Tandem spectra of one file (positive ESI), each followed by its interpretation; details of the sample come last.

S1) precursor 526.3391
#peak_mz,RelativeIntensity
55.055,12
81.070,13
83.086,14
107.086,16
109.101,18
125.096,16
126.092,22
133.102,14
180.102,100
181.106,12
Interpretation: Small ions: 133.102 C10H13+, 126.092 C7H12NO+, 125.096 C8H13O+, 109.101 C8H13+, 107.086 C8H11+, 83.086 C6H11+, 81.070 C6H9+, 55.055 C4H7+. Tentative formulas, best first: C28H48NO8+ (91% of fragment height). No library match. Retention 210 s.

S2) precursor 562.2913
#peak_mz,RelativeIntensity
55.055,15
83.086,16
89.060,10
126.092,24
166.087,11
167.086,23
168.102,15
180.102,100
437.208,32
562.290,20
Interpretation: Small ions: 126.092 C7H12NO+, 89.060 C4H9O2+, 83.086 C6H11+, 55.055 C4H7+. Tentative formulas, best first: C32H40N3O6+ (89% of fragment height). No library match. Retention 202 s.

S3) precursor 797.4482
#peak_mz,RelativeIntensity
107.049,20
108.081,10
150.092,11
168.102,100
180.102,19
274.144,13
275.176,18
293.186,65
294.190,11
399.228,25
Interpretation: Small ions: 150.092 C9H12NO+, 108.081 C7H10N+, 107.049 C7H7O+. No confident formula. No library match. Retention 230 s.

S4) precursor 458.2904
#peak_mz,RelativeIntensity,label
84.081,20,C5H10N+
86.097,25,C5H12N+
126.092,9,C7H12NO+
130.087,9,C6H12NO2+
153.102,10,
168.077,21,
180.102,44,C10H14NO2+
414.301,55,C26H40NO3+ (loss of CO2)
415.305,17,
458.291,100,C27H40NO5+ (precursor)
Interpretation: Best ion formula, uncertain: C27H40NO5+. This scan alone may not settle the call. Retention 192 s.

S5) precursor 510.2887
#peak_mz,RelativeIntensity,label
81.034,7,C5H5O+
81.070,8,C6H9+
109.029,9,C6H5O2+
144.081,24,C10H10N+
161.133,8,C12H17+
168.102,12,C9H14NO2+
180.102,100,C10H14NO2+
181.106,18,
277.216,13,C18H29O2+
430.332,9,C27H44NO3+ (loss of SO3)
Interpretation: Best ion formula, uncertain: C27H44NO6S+. Retention 207 s.

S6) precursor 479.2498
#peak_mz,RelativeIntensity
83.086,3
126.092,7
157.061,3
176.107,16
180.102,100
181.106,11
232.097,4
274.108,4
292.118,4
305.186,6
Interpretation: Small ions: 126.092 C7H12NO+. Tentative formulas, best first: C23H35N4O7+ (100% of fragment height). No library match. Retention 191 s.

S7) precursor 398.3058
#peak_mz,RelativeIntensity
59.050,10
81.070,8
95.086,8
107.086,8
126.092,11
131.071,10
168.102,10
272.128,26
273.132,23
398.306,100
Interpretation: Small ions: 131.071 C6H11O3+, 126.092 C7H12NO+, 107.086 C8H11+, 95.086 C7H11+, 81.070 C6H9+, 59.050 C3H7O+. No confident formula. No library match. Retention 213 s.

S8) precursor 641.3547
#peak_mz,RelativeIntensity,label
108.081,18,C7H10N+
126.092,17,C7H12NO+
150.092,34,C9H12NO+
168.102,65,C9H14NO2+
178.087,33,C10H12NO2+
196.097,20,C10H14NO3+
275.176,31,C16H23N2O2+
303.171,49,C17H23N2O3+
321.181,100,C17H25N2O4+
322.184,18,
Interpretation: Best ion formula, uncertain: C34H49N4O8+. This ion alone may not settle the call. Retention 200 s.

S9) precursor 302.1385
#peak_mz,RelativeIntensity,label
81.070,5,C6H9+
97.065,4,C6H9O+
123.081,4,C8H11O+
124.076,24,C7H10NO+
140.038,4,
166.086,6,C9H12NO2+
180.102,100,C10H14NO2+
181.106,4,
269.117,5,
302.139,90,C17H20NO4+ (precursor)
Interpretation: Ion C17H20NO4+, likely [M+H]+ of C17H19NO4; structure open. Retention 223 s.

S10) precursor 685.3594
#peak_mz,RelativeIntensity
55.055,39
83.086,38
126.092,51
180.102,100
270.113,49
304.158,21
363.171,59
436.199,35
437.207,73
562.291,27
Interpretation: Small ions: 126.092 C7H12NO+, 83.086 C6H11+, 55.055 C4H7+. No confident formula. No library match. Retention 209 s.

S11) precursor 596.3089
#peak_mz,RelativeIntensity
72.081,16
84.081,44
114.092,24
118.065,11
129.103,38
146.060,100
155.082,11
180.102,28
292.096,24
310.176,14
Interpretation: Small ions: 155.082 C7H11N2O2+, 129.103 C6H13N2O+, 118.065 C8H8N+, 114.092 C6H12NO+, 84.081 C5H10N+, 72.081 C4H10N+. Commonly read as 84.081 (lysine or pipecolate immonium), though other structures fit. Tentative formulas, best first: C31H42N5O7+ (100% of fragment height). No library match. Retention 193 s.

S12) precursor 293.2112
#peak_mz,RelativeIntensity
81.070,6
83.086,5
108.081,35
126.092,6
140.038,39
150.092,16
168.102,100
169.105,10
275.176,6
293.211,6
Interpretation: Ion formula C18H29O3+; adduct and structure open. This scan alone may not settle the call. Some main peaks are unassigned, so the spectrum may be mixed. Retention 227 s.

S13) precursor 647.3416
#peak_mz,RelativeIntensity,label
85.029,12,C4H5O2+
86.097,11,C5H12N+
89.060,19,
91.892,8,
99.044,9,C5H7O2+
126.092,12,C7H12NO+
180.102,100,C10H14NO2+
181.106,12,
202.085,15,C10H13NNaO2+
399.101,8,
Interpretation: Ion C34H48N4NaO7+, likely [M+Na]+ of C34H48N4O7; structure open. Likely class: Tetrapyrroles and derivatives. This ion alone may not settle the call. Retention 205 s.

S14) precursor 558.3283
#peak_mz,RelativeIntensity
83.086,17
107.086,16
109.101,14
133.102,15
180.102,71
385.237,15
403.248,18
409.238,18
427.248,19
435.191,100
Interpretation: Small ions: 133.102 C10H13+, 109.101 C8H13+, 107.086 C8H11+, 83.086 C6H11+. No confident formula. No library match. Retention 208 s.

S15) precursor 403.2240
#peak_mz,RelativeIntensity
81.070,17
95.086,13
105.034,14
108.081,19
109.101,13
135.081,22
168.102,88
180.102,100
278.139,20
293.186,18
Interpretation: Small ions: 135.081 C9H11O+, 109.101 C8H13+, 108.081 C7H10N+, 95.086 C7H11+, 81.070 C6H9+. Tentative formulas, best first: C22H31N2O5+ (100% of fragment height). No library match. Retention 218 s.

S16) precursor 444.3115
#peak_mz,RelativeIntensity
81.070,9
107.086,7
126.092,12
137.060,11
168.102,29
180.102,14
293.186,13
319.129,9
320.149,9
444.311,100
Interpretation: Small ions: 137.060 C8H9O2+, 126.092 C7H12NO+, 107.086 C8H11+, 81.070 C6H9+. No confident formula. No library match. Retention 207 s.

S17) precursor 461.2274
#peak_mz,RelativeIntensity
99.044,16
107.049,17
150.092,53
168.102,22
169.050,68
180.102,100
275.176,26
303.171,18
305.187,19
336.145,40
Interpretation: Small ions: 169.050 C8H9O4+, 150.092 C9H12NO+, 107.049 C7H7O+, 99.044 C5H7O2+. No confident formula. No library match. Retention 228 s.

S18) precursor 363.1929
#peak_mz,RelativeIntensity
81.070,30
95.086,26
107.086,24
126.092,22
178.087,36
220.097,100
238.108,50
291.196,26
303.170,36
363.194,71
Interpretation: Tentative formulas, best first: C19H27N2O5+ (96% of fragment height). If right, neutral C19H26N2O5, [M+H]+. Assuming C19H27N2O5+: peaks explained: 303.170 C17H23N2O3+, 291.196 C18H27O3+, 238.108 C12H16NO4+, 220.097 C12H14NO3+, 178.087 C10H12NO2+, 126.092 C7H12NO+, 107.086 C8H11+, 95.086 C7H11+, 81.070 C6H9+. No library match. Retention 215 s.

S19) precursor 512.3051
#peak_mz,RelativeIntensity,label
87.044,9,C4H7O2+
89.060,27,
103.039,12,C4H7O3+
126.092,9,C7H12NO+
133.086,13,
180.102,100,C10H14NO2+
181.106,11,
414.337,57,C27H44NO2+ (loss of H2O4S)
415.340,16,
432.348,15,C27H46NO3+ (loss of SO3)
Interpretation: Best ion formula, uncertain: C27H46NO6S+. Retention 205 s.

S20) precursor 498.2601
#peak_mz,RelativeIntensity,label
134.060,23,C8H8NO+
146.060,62,C9H8NO+
160.076,26,C10H10NO+
168.102,18,C9H14NO2+
180.102,26,C10H14NO2+
188.071,56,C11H10NO2+
206.082,100,C11H12NO3+
207.085,10,
293.186,10,C16H25N2O3+
335.197,9,C18H27N2O4+
Interpretation: Best ion formula, uncertain: C27H36N3O6+. Retention 207 s.

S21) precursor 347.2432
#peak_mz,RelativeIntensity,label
67.055,22,C5H7+
81.070,29,C6H9+
93.070,24,C7H9+
95.086,37,C7H11+
107.086,25,C8H11+
121.101,28,C9H13+
275.201,66,C18H27O2+ (loss of H8O4)
277.086,41,
293.211,30,C18H29O3+ (loss of 3 H2O)
295.097,100,
Interpretation: Ion C18H35O6+, likely [M+H]+ of C18H34O6; structure open. Retention 199 s.

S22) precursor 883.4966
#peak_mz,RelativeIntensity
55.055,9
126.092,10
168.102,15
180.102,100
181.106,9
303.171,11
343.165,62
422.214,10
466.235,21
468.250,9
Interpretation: Small ions: 126.092 C7H12NO+, 55.055 C4H7+. No confident formula. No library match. Retention 230 s.

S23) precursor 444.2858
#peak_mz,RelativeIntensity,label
107.049,24,C7H7O+
108.081,8,C7H10N+
150.092,11,C9H12NO+
168.102,100,C9H14NO2+
169.106,10,
274.144,16,C16H20NO3+
275.176,19,C16H23N2O2+
293.186,58,C16H25N2O3+
294.190,11,
399.228,14,C23H31N2O4+ (loss of C2H7N)
Interpretation: Best ion formula, uncertain: C25H38N3O4+. Retention 229 s.

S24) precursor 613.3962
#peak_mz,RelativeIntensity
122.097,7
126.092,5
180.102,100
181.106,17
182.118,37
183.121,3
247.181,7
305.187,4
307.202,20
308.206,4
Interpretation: Small ions: 122.097 C8H12N+. Tentative formulas, best first: C34H53N4O6+ (96% of fragment height). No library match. Retention 221 s.

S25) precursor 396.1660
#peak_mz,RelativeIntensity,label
59.050,9,C3H7O+
107.049,16,C7H7O+
126.092,14,C7H12NO+
131.071,13,C6H11O3+
166.087,36,C9H12NO2+
272.128,100,C16H18NO3+
273.132,8,
291.171,15,
315.123,16,C18H19O5+ (loss of CH7NO3)
343.118,8,C19H19O6+ (loss of 2 H2O + NH3)
Interpretation: Best ion formula, uncertain: C19H26NO8+. Retention 210 s.

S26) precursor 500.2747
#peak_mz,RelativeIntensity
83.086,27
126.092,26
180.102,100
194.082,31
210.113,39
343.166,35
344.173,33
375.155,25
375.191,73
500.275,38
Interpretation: Small ions: 126.092 C7H12NO+, 83.086 C6H11+. Tentative formulas, best first: C23H44NNaO7P+ (91% of fragment height). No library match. Retention 199 s.

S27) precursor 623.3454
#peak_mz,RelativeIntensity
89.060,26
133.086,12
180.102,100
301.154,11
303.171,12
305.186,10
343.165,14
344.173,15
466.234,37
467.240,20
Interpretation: Small ions: 133.086 C6H13O3+, 89.060 C4H9O2+. Commonly read as 89.060 (polyethylene glycol unit), though other structures fit. No confident formula. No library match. Retention 201 s.

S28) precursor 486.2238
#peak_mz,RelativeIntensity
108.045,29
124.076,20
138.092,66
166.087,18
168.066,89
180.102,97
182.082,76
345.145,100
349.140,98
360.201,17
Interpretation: Tentative formulas, best first: C25H32N3O7+ (93% of fragment height). If right, neutral C25H31N3O7, [M+H]+. Assuming C25H32N3O7+: fragment formulas: 349.140 C17H21N2O6+, 345.145 C18H21N2O5+, 182.082 C9H12NO3+, 180.102 C10H14NO2+, 168.066 C8H10NO3+, 166.087 C9H12NO2+, 138.092 C8H12NO+, 124.076 C7H10NO+, 108.045 C6H6NO+. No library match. Retention 195 s.

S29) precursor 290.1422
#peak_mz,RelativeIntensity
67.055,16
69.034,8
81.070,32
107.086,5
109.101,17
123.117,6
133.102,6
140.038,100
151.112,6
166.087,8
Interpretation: Tentative formulas, best first: C13H24NO4S+ (88% of fragment height). If right, neutral C13H23NO4S, [M+H]+. Assuming C13H24NO4S+: fragments: 166.087 C9H12NO2+, 151.112 C10H15O+, 140.038 C3H10NO3S+, 133.102 C10H13+, 123.117 C9H15+, 109.101 C8H13+, 107.086 C8H11+, 81.070 C6H9+, 69.034 C4H5O+, 67.055 C5H7+. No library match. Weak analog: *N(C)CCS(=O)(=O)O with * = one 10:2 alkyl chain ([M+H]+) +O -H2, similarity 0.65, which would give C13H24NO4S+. Retention 214 s.

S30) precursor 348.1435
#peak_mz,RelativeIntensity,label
67.055,32,C5H7+
81.070,38,C6H9+
93.070,29,C7H9+
95.086,41,C7H11+
121.101,28,C9H13+
180.102,78,C10H14NO2+
224.128,79,C13H17N2Na+•
257.129,25,C15H17N2O2+ (loss of C2H2N3Na)
299.140,27,
348.144,100,C17H19N5NaO2+ (precursor)
Interpretation: [M+Na]+ of C17H19N5O2; best candidate, uncertain: Piritrexim, COc1ccc(OC)c(Cc2cnc3nc(N)nc(N)c3c2C)c1. Retention 205 s.
Possible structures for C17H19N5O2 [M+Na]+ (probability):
  Piritrexim, COc1ccc(OC)c(Cc2cnc3nc(N)nc(N)c3c2C)c1, p=0.58
  something else, p=0.42

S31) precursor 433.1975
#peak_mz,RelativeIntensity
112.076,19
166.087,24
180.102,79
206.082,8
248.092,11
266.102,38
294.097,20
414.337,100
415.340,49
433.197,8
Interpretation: Small ions: 112.076 C6H10NO+. No confident formula. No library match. Retention 218 s.

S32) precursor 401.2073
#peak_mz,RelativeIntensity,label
83.086,10,C6H11+
99.044,8,C5H7O2+
107.086,8,C8H11+
126.092,14,C7H12NO+
168.102,28,C9H14NO2+
180.102,100,C10H14NO2+
258.113,28,C15H16NO3+
276.123,52,C15H18NO4+
293.186,15,C16H25N2O3+
305.188,9,C17H25N2O3+ (loss of C5H4O2)
Interpretation: Ion C22H29N2O5+, likely [M+H]+ of C22H28N2O5; structure open. Retention 200 s.

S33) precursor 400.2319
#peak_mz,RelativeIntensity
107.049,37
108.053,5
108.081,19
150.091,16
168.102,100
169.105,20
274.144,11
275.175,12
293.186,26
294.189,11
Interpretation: Ion C23H31N2O4+, likely [M+H]+ of C23H30N2O4; structure open. What was isolated is the M+1 isotope of that ion. Retention 228 s.

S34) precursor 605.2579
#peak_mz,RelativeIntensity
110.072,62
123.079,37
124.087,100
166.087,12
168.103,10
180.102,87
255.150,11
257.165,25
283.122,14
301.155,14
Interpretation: Small ions: 168.103 C9H14NO2+, 166.087 C9H12NO2+, 124.087 C6H10N3+, 110.072 C5H8N3+. Commonly read as 110.072 (histidine immonium), though other structures fit. No confident formula. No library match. Retention 203 s.

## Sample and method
Species: Homo sapiens
Acquired on: Q Exactive
Study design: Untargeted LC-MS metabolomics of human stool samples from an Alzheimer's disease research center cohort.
Run details: material: stool
Title: U19 Stanford ADRC Samples
Keywords: metabolomics, stool samples
Accession: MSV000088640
